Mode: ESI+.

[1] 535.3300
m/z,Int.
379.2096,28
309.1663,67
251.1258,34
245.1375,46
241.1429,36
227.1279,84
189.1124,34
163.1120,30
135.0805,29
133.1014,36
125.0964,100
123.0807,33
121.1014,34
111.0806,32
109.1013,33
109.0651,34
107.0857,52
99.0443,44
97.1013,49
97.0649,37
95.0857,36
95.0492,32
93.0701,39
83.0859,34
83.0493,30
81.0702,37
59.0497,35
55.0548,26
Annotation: Small ions: 133.1014 C10H13+, 109.1013 C8H13+, 107.0857 C8H11+, 97.1013 C7H13+, 95.0857 C7H11+, 93.0701 C7H9+, 83.0859 C6H11+, 81.0702 C6H9+, 59.0497 C3H7O+, 55.0548 C4H7+. RT = 182 s

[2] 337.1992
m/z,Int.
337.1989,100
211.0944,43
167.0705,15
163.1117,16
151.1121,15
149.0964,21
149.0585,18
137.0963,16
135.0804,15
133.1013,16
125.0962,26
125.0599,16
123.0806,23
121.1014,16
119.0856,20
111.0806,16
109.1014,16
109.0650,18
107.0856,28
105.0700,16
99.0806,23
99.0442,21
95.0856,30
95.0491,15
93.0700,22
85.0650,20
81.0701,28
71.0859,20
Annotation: Tentative composition C19H29O5+. A better scan would help confirm this. RT = 183 s.
Assigned peaks: 337.1989 precursor; 167.0705 C9H11O3+; 163.1117 C11H15O+; 151.1121 C10H15O+; 149.0964 C10H13O+; 137.0963 C9H13O+; 135.0804 C9H11O+; 133.1013 C10H13+; 125.0599 C7H9O2+; 119.0856 C9H11+; 111.0806 C7H11O+; 109.1014 C8H13+; 109.0650 C7H9O+; 107.0856 C8H11+; 105.0700 C8H9+; 99.0806 C6H11O+; 99.0442 C5H7O2+; 95.0856 C7H11+; 95.0491 C6H7O+; 93.0700 C7H9+; 85.0650 C5H9O+; 81.0701 C6H9+; 71.0859 C5H11+

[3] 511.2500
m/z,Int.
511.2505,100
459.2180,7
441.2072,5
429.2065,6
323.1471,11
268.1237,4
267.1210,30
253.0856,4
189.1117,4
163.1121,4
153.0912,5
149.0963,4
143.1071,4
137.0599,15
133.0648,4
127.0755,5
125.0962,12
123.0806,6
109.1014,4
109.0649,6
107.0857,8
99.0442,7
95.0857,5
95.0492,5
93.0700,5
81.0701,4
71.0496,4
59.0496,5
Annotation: Tentative composition C24H40NaO10+. RT = 183 s.
Assigned peaks: 511.2505 precursor; 459.2180 C20H36NaO10+ (loss of C4H4); 441.2072 C20H34NaO9+ (loss of C4H6O); 267.1210 C12H20NaO5+; 253.0856 C16H13O3+; 189.1117 C9H17O4+; 163.1121 C11H15O+; 153.0912 C9H13O2+; 149.0963 C10H13O+; 143.1071 C8H15O2+; 137.0599 C8H9O2+; 133.0648 C9H9O+; 127.0755 C7H11O2+; 109.1014 C8H13+; 109.0649 C7H9O+; 107.0857 C8H11+; 99.0442 C5H7O2+; 95.0857 C7H11+; 95.0492 C6H7O+; 93.0700 C7H9+; 81.0701 C6H9+; 71.0496 C4H7O+; 59.0496 C3H7O+

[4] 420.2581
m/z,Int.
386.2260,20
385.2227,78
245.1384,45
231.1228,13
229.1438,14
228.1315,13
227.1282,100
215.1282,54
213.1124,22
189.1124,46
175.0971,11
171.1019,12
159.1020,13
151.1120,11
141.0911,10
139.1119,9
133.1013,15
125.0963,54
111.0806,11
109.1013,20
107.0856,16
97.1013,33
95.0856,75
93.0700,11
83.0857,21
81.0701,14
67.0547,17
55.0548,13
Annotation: Tentative composition C20H38NO8+. RT = 184 s.
Assigned peaks: 385.2227 C20H33O7+ (loss of H2O + NH3); 245.1384 C12H21O5+; 231.1228 C11H19O5+; 229.1438 C12H21O4+; 227.1282 C12H19O4+; 215.1282 C11H19O4+; 213.1124 C11H17O4+; 189.1124 C9H17O4+; 175.0971 C8H15O4+; 171.1019 C9H15O3+; 159.1020 C8H15O3+; 151.1120 C10H15O+; 141.0911 C8H13O2+; 139.1119 C9H15O+; 133.1013 C10H13+; 111.0806 C7H11O+; 109.1013 C8H13+; 107.0856 C8H11+; 97.1013 C7H13+; 95.0856 C7H11+; 93.0700 C7H9+; 83.0857 C6H11+; 81.0701 C6H9+; 67.0547 C5H7+; 55.0548 C4H7+

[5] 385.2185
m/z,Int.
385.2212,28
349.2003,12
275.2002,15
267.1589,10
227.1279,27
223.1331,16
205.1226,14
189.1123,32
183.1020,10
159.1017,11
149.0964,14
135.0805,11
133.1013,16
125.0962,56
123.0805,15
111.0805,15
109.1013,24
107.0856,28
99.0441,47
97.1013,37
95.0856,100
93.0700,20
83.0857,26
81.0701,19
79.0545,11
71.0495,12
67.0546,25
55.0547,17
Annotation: Small ions: 133.1013 C10H13+, 109.1013 C8H13+, 107.0856 C8H11+, 97.1013 C7H13+, 95.0856 C7H11+, 93.0700 C7H9+, 83.0857 C6H11+, 81.0701 C6H9+, 79.0545 C6H7+, 67.0546 C5H7+, 55.0547 C4H7+. RT = 184 s

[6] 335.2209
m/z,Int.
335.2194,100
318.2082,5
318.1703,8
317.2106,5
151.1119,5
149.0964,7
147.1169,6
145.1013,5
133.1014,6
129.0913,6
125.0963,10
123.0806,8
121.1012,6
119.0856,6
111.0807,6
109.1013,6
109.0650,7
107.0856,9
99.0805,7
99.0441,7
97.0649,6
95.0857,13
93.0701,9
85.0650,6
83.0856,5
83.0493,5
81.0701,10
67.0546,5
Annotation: Tentative composition C18H32NaO4+. RT = 184 s.
Assigned peaks: 335.2194 precursor; 317.2106 C18H30NaO3+ (loss of H2O); 151.1119 C10H15O+; 149.0964 C10H13O+; 147.1169 C11H15+; 145.1013 C11H13+; 133.1014 C10H13+; 129.0913 C7H13O2+; 119.0856 C9H11+; 111.0807 C7H11O+; 109.1013 C8H13+; 109.0650 C7H9O+; 107.0856 C8H11+; 99.0805 C6H11O+; 99.0441 C5H7O2+; 97.0649 C6H9O+; 95.0857 C7H11+; 93.0701 C7H9+; 85.0650 C5H9O+; 83.0856 C6H11+; 83.0493 C5H7O+; 81.0701 C6H9+; 67.0546 C5H7+

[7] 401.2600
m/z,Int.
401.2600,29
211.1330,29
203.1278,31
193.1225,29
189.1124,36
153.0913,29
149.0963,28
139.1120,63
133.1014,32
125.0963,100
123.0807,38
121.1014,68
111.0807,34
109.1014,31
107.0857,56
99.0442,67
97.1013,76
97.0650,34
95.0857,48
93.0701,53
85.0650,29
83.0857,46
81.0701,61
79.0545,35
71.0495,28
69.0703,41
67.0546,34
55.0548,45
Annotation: Small ions: 133.1014 C10H13+, 109.1014 C8H13+, 107.0857 C8H11+, 97.1013 C7H13+, 95.0857 C7H11+, 93.0701 C7H9+, 83.0857 C6H11+, 81.0701 C6H9+, 79.0545 C6H7+, 69.0703 C5H9+, 67.0546 C5H7+, 55.0548 C4H7+. RT = 185 s

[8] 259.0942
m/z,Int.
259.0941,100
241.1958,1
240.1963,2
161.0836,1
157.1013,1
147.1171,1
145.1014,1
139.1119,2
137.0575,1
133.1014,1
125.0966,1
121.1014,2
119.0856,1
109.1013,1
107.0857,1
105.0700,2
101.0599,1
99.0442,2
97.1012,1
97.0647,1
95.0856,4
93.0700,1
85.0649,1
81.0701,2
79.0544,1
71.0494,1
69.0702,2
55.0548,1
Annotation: C13H16NaO4+; most likely C13H16O4 as [M+Na]+. No structure assigned. RT = 185 s.
Assigned peaks: 259.0941 precursor; 157.1013 C12H13+; 147.1171 C11H15+; 145.1014 C11H13+; 139.1119 C9H15O+; 137.0575 C6H10NaO2+; 133.1014 C10H13+; 119.0856 C9H11+; 109.1013 C8H13+; 107.0857 C8H11+; 105.0700 C8H9+; 101.0599 C5H9O2+; 99.0442 C5H7O2+; 97.1012 C7H13+; 97.0647 C6H9O+; 95.0856 C7H11+; 93.0700 C7H9+; 85.0649 C5H9O+; 81.0701 C6H9+; 79.0544 C6H7+; 71.0494 C4H7O+; 69.0702 C5H9+; 55.0548 C4H7+

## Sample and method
Species: Homo sapiens
Mass spectrometer: Q Exactive
Material: arm skin swab
Extract: ethanol-water (9:1)
Method: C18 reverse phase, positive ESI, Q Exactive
Keywords: SEED, untargeted metabolomics, fecal
